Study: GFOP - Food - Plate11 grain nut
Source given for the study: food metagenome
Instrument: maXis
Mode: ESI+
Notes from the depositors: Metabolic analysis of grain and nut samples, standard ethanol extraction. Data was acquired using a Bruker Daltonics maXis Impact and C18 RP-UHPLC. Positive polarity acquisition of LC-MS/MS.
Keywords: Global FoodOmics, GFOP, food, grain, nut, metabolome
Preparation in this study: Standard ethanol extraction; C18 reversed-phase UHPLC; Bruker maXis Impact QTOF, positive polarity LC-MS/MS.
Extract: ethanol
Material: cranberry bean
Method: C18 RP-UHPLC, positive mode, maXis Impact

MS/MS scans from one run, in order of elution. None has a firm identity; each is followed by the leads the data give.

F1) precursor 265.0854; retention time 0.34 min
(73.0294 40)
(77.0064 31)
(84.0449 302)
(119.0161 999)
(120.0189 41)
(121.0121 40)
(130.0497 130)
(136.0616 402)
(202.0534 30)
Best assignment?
[M+H]+ of C9H16N2O5S, probably Glutamyl-S-methylcysteine, CSCC(NC(=O)CCC(N)C(=O)O)C(=O)O. (p = 0.71).
Possible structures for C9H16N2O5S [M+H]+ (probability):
Glutamyl-S-methylcysteine, CSCC(NC(=O)CCC(N)C(=O)O)C(=O)O, p=0.71
not listed, p=0.29
Assigned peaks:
84.0449 C4H6NO+
119.0161 C4H7O2S+ (*C(CSC)C(=O)O)
130.0497 C5H8NO3+ (*C(=O)CCC(N)C(=O)O)
136.0616 C4H10NO4+

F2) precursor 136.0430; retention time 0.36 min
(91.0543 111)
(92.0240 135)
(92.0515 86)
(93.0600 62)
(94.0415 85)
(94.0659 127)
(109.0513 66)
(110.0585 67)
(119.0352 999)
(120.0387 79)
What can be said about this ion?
No annotation.

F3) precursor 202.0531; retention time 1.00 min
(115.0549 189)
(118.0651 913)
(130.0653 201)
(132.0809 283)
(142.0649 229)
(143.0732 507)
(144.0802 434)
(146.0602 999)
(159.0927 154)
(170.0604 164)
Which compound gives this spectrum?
Unknown.

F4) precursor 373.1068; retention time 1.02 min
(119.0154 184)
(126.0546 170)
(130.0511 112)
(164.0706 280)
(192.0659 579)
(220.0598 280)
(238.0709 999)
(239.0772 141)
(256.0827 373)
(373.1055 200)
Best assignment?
Low-mass fragments fit 130.0511 C5H8NO3+.

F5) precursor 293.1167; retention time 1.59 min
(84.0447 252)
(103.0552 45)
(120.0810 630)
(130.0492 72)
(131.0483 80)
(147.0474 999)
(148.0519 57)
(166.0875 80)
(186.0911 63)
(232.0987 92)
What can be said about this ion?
Ranked ion formulas (unconfirmed): C11H21N2O5S+ (74% of fragment height). Low-mass fragments fit 130.0492 C5H8NO3+, 120.0810 C8H10N+, 84.0447 C4H6NO+. Possible markers: 120.0810 (phenylalanine immonium), 84.0447 (glutamate or glutamine fragment).

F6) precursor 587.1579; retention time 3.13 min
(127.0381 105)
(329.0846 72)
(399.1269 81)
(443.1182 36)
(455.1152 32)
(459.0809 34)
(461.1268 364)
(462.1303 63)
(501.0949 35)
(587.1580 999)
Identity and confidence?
[M+Na]+ of C23H32O16; a weak lead is Cc1occc(=O)c1OC1OC(COC(=O)CC(C)(O)CC(=O)O)C(O)C(O)C1OC1OCC(O)(CO)C1O or something close to it. (p = 0.66).
Possible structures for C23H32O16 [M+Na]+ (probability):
Cc1occc(=O)c1OC1OC(COC(=O)CC(C)(O)CC(=O)O)C(O)C(O)C1OC1OCC(O)(CO)C1O, p=0.66
not listed, p=0.34
Assigned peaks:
329.0846 C12H18NaO9+
455.1152 C18H24NaO12+
461.1268 C17H26NaO13+
587.1580 precursor

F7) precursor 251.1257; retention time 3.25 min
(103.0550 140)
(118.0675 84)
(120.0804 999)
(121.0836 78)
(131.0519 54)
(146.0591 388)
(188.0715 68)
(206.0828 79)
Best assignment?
Low-mass fragments fit 120.0804 C8H10N+. Possible markers: 120.0804 (phenylalanine immonium).

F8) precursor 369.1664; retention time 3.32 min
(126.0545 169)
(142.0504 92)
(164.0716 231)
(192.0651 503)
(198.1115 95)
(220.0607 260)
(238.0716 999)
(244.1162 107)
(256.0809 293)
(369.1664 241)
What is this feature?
Likely formula C17H24N2O7 ([M+H]+, ion C17H25N2O7+). Class: Carboxylic acids and derivatives. (p = 0.86).
Assigned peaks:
126.0545 C6H8NO2+
142.0504 C6H8NO3+
164.0716 C9H10NO2+
192.0651 C10H10NO3+
220.0607 C11H10NO4+
238.0716 C11H12NO5+
256.0809 C11H14NO6+
369.1664 precursor

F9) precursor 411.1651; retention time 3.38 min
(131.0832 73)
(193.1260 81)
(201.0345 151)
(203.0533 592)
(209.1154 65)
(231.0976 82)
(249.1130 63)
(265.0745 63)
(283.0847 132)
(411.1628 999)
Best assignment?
Likely formula C18H28O9 ([M+Na]+, ion C18H28NaO9+). A better scan would help confirm this. (p = 0.92).
Possible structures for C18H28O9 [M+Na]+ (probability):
beta-Glucopyranosyl-11-hydroxyjasmonic acid, CC(C=CCC1C(=O)CCC1CC(=O)O)OC1OC(CO)C(O)C(O)C1O, p=0.09
CC=CC(CC1C(=O)CCC1CC(=O)O)OC1OC(CO)C(O)C(O)C1O, p=0.07
not listed, p=0.84
Assigned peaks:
203.0533 C6H12NaO6+
209.1154 C10H18NaO3+
249.1130 C14H17O4+
411.1628 precursor

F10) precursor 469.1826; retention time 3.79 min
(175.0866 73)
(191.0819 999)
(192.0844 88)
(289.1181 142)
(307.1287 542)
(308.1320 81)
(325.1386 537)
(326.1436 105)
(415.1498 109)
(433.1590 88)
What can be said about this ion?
Tentative composition C21H29N2O10+. (p = 0.85).
Assigned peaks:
175.0866 C10H11N2O+
191.0819 C10H11N2O2+
289.1181 C15H17N2O4+
307.1287 C15H19N2O5+
325.1386 C15H21N2O6+
415.1498 C21H23N2O7+ (loss of 3 H2O)
433.1590 C21H25N2O8+ (loss of 2 H2O)

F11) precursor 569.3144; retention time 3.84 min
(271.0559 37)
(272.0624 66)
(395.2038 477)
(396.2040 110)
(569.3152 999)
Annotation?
The ion is C24H50NaO13+. Another ion of the same compound would help confirm this.

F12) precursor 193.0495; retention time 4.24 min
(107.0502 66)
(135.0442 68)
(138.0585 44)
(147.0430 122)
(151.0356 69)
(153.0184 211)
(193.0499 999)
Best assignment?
[M+H]+ of C10H8O4; a weak lead is Noreugenin, Cc1cc(=O)c2c(O)cc(O)cc2o1 or something close to it. (p = 0.54).
Possible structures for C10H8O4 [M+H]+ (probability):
Noreugenin, Cc1cc(=O)c2c(O)cc(O)cc2o1, p=0.47
2,7-dimethylpyrano[2,3-b]pyran-4,5-dione, Cc1cc(=O)c2c(=O)cc(C)oc2o1, p=0.04
not listed, p=0.49
Assigned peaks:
107.0502 C7H7O+ (loss of C3H2O3)
135.0442 C8H7O2+ (loss of C2H2O2)
153.0184 C7H5O4+ (loss of C3H4)
193.0499 precursor

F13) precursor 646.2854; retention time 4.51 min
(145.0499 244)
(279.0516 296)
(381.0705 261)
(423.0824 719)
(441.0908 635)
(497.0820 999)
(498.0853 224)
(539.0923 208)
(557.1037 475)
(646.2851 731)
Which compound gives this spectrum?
Unassigned.

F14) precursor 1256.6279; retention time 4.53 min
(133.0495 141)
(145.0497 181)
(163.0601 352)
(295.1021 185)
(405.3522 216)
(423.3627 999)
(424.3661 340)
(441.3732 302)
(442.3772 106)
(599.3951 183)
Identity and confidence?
[M+NH4]+ of C58H94O28; a weak lead is CC1(C)CC2C3=CCC4C5(C)CCC(OC6OC(C(=O)O)C(O)C(O)C6OC6OC(CO)C(O)C(O)C6OC6OC(CO)C(O)C(O)C6O)C(C)(CO)C5CCC4(C)C3(C)CCC2(C)C(OC2OCC(O)C(OC3OCC(O)C(O)C3O)C2O)C1O or something close to it. (p = 0.51).
Assigned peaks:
133.0495 C5H9O4+
145.0497 C6H9O4+
163.0601 C6H11O5+
295.1021 C11H19O9+
405.3522 C30H45+
423.3627 C30H47O+
441.3732 C30H49O2+

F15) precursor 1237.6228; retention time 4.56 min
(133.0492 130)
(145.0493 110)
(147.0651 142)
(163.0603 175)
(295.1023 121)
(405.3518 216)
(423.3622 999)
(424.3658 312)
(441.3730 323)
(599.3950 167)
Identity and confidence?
[M+H]+ of C59H96O27; a weak lead is CC1OC(OC2C(OC3C(OC4CCC5(C)C(CCC6(C)C5CC=C5C7CC(C)(C)CC(OC8OCC(O)C(O)C8OC8OC(CO)C(O)C(O)C8O)C7(C)CCC56C)C4(C)CO)OC(C(=O)O)C(O)C3O)OC(CO)C(O)C2O)C(O)C(O)C1O or something close to it. (p = 0.52).
Possible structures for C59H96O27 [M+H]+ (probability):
CC1OC(OC2C(OC3C(C(=O)O)OC(OC4CCC5(C)C(CCC6(C)C5CCC57OCC8(CCC(C)(C)CC85)C(O)CC67C)C4(C)C)C(OC4OC(CO)C(OC5OC(CO)C(O)C5O)C(O)C4O)C3O)OC(CO)C(O)C2O)C(O)C(O)C1O, p=0.07
CC1OC(OC2C(OC3C(O)C(C(=O)O)OC(OC4CCC5(C)C(CCC6(C)C5CCC57OCC8(CCC(C)(C)CC85)C(O)CC67C)C4(C)C)C3OC3OC(CO)C(OC4OCC(O)C(O)C4O)C(O)C3O)OC(CO)C(O)C2O)C(O)C(O)C1O, p=0.06
CC1OC(OC2C(OC3C(OC4CCC5(C)C(CCC6(C)C5CC=C5C7CC(C)(C)CC(OC8OCC(O)C(O)C8OC8OC(CO)C(O)C(O)C8O)C7(C)CCC56C)C4(C)CO)OC(C(=O)O)C(O)C3O)OC(CO)C(O)C2O)C(O)C(O)C1O, p=0.04
not listed, p=0.83
Assigned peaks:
133.0492 C5H9O4+
145.0493 C6H9O4+
147.0651 C6H11O4+
163.0603 C6H11O5+
295.1023 C11H19O9+
405.3518 C30H45+
423.3622 C30H47O+
441.3730 C30H49O2+

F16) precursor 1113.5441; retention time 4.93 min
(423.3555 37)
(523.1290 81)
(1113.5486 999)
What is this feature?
The ion is C53H86NaO23+. Another ion of the same compound would help confirm this.

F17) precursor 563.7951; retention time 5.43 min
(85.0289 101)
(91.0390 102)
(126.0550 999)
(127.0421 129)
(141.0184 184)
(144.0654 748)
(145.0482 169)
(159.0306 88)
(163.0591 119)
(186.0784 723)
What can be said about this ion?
Low-mass fragments fit 144.0654 C6H10NO3+, 91.0390 C3H7O3+, 85.0289 C4H5O2+.

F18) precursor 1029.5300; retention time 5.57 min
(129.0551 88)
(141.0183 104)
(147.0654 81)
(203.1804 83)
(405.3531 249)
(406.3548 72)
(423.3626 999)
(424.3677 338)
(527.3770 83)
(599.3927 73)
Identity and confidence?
[M+H]+ of C51H80O21; probably Pisumsaponin I, CC1OC(OC2C(OC3C(OC4CCC5(C)C(CCC6(C)C5CC=C5C7CC(C)(C)CC(OC(=O)CC(=O)O)C7(C)CCC56C)C4(C)CO)OC(C(=O)O)C(O)C3O)OC(CO)C(O)C2O)C(O)C(O)C1O or a near isomer. Class: Prenol lipids. (p = 0.80).
Possible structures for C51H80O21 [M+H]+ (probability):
Pisumsaponin I, CC1OC(OC2C(OC3C(OC4CCC5(C)C(CCC6(C)C5CC=C5C7CC(C)(C)CC(OC(=O)CC(=O)O)C7(C)CCC56C)C4(C)CO)OC(C(=O)O)C(O)C3O)OC(CO)C(O)C2O)C(O)C(O)C1O, p=0.08
3-(4'O-Malonyl)Rha(1-2)Gal(1-2)GluA-Soyasaponenol B( NMR), CC1OC(OC2C(OC3C(OC4CCC5(C)C(CCC6(C)C5CC=C5C7CC(C)(C)CC(O)C7(C)CCC56C)C4(C)CO)OC(C(=O)O)C(O)C3O)OC(CO)C(O)C2O)C(O)C(O)C1OC(=O)CC(=O)O, p=0.06
not listed, p=0.86
Assigned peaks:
129.0551 C6H9O3+
141.0183 C6H5O4+
147.0654 C6H11O4+
203.1804 C15H23+
405.3531 C30H45+
423.3626 C30H47O+
599.3927 C36H55O7+

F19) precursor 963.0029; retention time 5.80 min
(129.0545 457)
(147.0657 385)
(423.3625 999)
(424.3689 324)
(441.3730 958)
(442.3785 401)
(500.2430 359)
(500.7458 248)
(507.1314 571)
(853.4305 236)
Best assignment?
No confident match or formula.

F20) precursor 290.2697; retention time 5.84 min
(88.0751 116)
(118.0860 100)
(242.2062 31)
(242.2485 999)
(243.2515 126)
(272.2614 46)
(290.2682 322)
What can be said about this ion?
Likely formula C16H35NO3 ([M+H]+, ion C16H36NO3+). (p = 0.81).
Possible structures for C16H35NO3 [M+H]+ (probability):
N,N-bis(2-hydroxyethyl)dodecan-1-amine oxide, CCCCCCCCCCCC[N+]([O-])(CCO)CCO, p=0.46
not listed, p=0.54
Assigned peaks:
88.0751 C4H10NO+
118.0860 C5H12NO2+
242.2485 C15H32NO+ (loss of CH4O2)
290.2682 precursor

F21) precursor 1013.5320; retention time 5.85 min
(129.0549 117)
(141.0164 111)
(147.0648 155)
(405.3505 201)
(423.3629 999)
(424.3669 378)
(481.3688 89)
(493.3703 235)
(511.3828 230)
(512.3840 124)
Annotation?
Likely formula C51H80O20 ([M+H]+, ion C51H81O20+). Class: Prenol lipids. (p = 0.80).
Possible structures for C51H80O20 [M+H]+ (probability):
CC1OC(OC2C(OC3C(OC4CCC5(C)C(CCC6(C)C5CC=C5C7CC(C)(C)CC(OC=CC(=O)O)C7(C)CCC56C)C4(C)CO)OC(C(=O)O)C(O)C3O)OC(CO)C(O)C2O)C(O)C(O)C1O, p=0.45
not listed, p=0.55
Assigned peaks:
129.0549 C6H9O3+
147.0648 C6H11O4+
405.3505 C30H45+
423.3629 C30H47O+
481.3688 C32H49O3+
493.3703 C33H49O3+
511.3828 C26H55O9+
512.3840 C33H52O4+•

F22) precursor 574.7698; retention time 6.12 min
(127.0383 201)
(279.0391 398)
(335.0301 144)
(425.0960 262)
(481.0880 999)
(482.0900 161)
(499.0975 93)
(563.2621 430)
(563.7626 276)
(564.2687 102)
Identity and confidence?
Not annotated.

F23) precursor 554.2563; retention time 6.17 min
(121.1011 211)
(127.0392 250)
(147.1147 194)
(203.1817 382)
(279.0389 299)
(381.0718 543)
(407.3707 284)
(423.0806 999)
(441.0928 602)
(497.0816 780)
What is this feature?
Low-mass fragments fit 121.1011 C9H13+.

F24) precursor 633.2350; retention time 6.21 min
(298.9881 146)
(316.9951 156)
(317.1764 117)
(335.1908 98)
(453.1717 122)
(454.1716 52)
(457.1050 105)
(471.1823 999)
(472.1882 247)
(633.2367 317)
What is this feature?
Precursor loses C6H10O5 to 471.1823, C6H12O6 to 453.1717.

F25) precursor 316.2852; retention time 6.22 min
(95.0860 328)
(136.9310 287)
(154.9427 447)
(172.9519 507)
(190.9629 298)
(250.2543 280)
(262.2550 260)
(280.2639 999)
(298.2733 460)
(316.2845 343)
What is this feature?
The ion is C18H38NO3+.

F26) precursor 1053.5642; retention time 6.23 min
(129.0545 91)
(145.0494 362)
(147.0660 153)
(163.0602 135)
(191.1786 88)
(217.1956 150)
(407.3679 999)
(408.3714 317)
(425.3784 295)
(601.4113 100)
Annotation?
[M+H-2H2O]+ of C54H88O22; a weak lead is CC1OC(OC2C(OC3C(OC4CCC5(C)C(CCC6(C)C5CC=C5C7CC(C)(C)CC(O)C7(C)CCC56C)C4(C)C)OC(C(=O)O)C(O)C3O)OC(CO)C(O)C2OC2OC(CO)C(O)C(O)C2O)C(O)C(O)C1O or something close to it. (p = 0.51).
Possible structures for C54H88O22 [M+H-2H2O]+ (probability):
CC1OC(OC2C(OC3C(OC4CCC5(C)C(CCC6(C)C5CC=C5C7CC(C)(C)CC(O)C7(C)CCC56C)C4(C)C)OC(C(=O)O)C(O)C3O)OC(CO)C(O)C2OC2OC(CO)C(O)C(O)C2O)C(O)C(O)C1O, p=0.08
CC1OC(OC2C(OC3C(OC4CCC5(C)C(CCC6(C)C5CC=C5C7CC(C)(C)CC(OC8OC(CO)C(O)C(O)C8O)C7(C)CCC56C)C4(C)C)OC(C(=O)O)C(O)C3O)OC(CO)C(O)C2O)C(O)C(O)C1O, p=0.05
not listed, p=0.87
Assigned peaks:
129.0545 C6H9O3+
145.0494 C6H9O4+
147.0660 C6H11O4+
163.0602 C6H11O5+
191.1786 C14H23+
217.1956 C16H25+
407.3679 C30H47+
425.3784 C30H49O+
601.4113 C36H57O7+

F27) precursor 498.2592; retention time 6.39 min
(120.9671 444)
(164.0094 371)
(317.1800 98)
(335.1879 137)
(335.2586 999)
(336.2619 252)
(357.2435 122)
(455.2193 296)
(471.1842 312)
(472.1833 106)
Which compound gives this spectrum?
A weak lead: LPE 18:3, C23H42NO7P, [M+Na]+. (p = 0.66).
Assigned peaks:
164.0094 C2H8NNaO4P+
335.2586 C21H35O3+
455.2193 C21H37NaO7P+ (loss of C2H5N)

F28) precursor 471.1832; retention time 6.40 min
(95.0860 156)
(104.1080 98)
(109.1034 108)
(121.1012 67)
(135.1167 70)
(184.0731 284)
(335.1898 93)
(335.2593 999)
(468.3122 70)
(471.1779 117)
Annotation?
Low-mass fragments fit 135.1167 C10H15+, 121.1012 C9H13+, 104.1080 C5H14NO+, 95.0860 C7H11+.

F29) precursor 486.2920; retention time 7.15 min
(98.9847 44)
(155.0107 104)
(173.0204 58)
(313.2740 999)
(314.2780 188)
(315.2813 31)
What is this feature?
Probably LPG 16:0, C22H45O9P, as [M+H]+. The selected precursor is its M+1 isotope peak. (p = 0.79)

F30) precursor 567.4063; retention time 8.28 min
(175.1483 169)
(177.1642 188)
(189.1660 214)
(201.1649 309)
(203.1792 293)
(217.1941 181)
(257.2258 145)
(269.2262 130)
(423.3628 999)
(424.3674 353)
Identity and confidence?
Tentative composition C36H55O5+. (p = 0.88).
Possible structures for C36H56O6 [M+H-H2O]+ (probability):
CC1=C(O)C(=O)CC(OC2CC(C)(C)CC3C4=CCC5C6(C)CCC(O)C(C)(CO)C6CCC5(C)C4(C)CCC23C)O1, p=0.14
not listed, p=0.86
Assigned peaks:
175.1483 C13H19+
177.1642 C13H21+
201.1649 C15H21+
203.1792 C15H23+
217.1941 C16H25+
257.2258 C19H29+
269.2262 C20H29+
423.3628 C30H47O+

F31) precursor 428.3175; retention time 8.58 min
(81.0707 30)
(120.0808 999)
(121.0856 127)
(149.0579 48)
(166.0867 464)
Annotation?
A weak lead: FA 18:2 amide of phenylalanine, C27H41NO3, [M+H]+. (p = 0.67).
Assigned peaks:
120.0808 C8H10N+
166.0867 C9H12NO2+

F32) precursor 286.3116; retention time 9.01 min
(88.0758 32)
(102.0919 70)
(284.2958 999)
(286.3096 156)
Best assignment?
The ion is C18H40NO+. A better scan would help confirm this.

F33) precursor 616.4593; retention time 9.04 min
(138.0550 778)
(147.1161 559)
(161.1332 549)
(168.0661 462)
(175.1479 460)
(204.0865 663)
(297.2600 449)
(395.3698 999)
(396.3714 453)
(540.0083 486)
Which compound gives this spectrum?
Ranked ion formulas (unconfirmed): C37H62NO6+ (74% of fragment height). Low-mass fragments fit 168.0661 C8H10NO3+, 161.1332 C12H17+.

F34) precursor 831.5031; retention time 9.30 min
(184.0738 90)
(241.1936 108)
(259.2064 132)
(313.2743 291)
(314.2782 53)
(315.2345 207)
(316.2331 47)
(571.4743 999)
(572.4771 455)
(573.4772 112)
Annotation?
A weak lead: PI 34:4, C43H75O13P, [M+H]+. (p = 0.51).
Assigned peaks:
259.2064 C18H27O+
313.2743 C19H37O3+
571.4743 C37H63O4+
